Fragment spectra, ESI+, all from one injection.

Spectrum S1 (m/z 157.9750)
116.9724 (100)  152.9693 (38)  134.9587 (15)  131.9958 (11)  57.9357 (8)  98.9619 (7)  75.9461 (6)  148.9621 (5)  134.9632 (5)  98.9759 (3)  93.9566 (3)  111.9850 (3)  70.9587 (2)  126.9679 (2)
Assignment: Likely inorganic or metal-containing ion. RT 13.2 min.

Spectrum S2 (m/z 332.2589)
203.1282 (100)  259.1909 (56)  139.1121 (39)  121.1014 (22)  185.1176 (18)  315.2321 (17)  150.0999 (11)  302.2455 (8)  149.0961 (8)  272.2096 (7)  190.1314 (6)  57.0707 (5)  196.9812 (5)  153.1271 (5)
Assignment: Neutral losses: NH3 to 315.2321. Low-mass fragments fit 139.1121 C9H15O+, 121.1014 C9H13+, 57.0707 C4H9+. RT 13.2 min.

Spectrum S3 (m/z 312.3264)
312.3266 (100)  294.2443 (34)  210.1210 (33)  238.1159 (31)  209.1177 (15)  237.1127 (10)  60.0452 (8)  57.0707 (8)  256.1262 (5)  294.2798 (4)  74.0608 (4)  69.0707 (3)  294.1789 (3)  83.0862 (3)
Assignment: Best ion formula, uncertain: C20H42NO+. Some main peaks are unassigned, so the spectrum may be mixed. RT 13.2 min.

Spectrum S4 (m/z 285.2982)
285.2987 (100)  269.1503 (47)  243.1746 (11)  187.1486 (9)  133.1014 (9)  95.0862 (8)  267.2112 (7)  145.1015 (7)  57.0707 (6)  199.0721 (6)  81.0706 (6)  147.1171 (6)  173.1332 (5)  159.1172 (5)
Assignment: Low-mass fragments fit 81.0706 C6H9+, 57.0707 C4H9+. RT 13.3 min.

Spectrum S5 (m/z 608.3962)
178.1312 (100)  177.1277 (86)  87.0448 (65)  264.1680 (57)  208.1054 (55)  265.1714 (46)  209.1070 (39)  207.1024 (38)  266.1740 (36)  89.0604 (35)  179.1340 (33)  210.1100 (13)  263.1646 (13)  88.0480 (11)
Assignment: Low-mass fragments fit 89.0604 C4H9O2+, 87.0448 C4H7O2+. Possible markers: 89.0604 (polyethylene glycol unit). RT 13.3 min.

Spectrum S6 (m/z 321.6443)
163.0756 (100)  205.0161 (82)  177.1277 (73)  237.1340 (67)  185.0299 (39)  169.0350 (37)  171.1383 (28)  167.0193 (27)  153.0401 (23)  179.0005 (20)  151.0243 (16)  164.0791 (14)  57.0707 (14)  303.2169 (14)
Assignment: Low-mass fragments fit 57.0707 C4H9+. RT 13.3 min.

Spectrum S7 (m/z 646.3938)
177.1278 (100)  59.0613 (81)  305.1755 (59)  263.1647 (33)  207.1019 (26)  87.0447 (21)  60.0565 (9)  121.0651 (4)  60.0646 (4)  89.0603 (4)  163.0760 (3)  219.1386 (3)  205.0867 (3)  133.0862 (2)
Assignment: C36H56NO9+; most likely C36H52O9 as [M+NH4]+. No structure assigned. RT 13.4 min.
Chance of each structure for C36H52O9 [M+NH4]+: CC(=O)Oc1c(C)cc(CCC(=O)OCCOCCOCCOC(=O)CCc2cc(C)c(O)c(C(C)(C)C)c2)cc1C(C)(C)C (in silico): 0.20; something else: 0.80
Peak assignments: 305.1755: C18H25O4+; 263.1647: C16H23O3+; 207.1019: C12H15O3+; 177.1278: C12H17O+; 121.0651: C8H9O+; 87.0447: C4H7O2+

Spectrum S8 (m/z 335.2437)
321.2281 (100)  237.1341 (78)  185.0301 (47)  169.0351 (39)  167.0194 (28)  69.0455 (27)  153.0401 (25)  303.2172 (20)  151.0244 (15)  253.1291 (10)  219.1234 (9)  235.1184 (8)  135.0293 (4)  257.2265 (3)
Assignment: Neutral losses: CH4O to 303.2172. Low-mass fragments fit 69.0455 C3H5N2+. RT 13.4 min.

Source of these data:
Acquired on: Q Exactive
Study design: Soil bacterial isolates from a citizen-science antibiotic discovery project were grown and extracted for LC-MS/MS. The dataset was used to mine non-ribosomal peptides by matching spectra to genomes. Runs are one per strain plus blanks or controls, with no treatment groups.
Run type: blank
Study: Tiny Earth JGI strains Batch 1
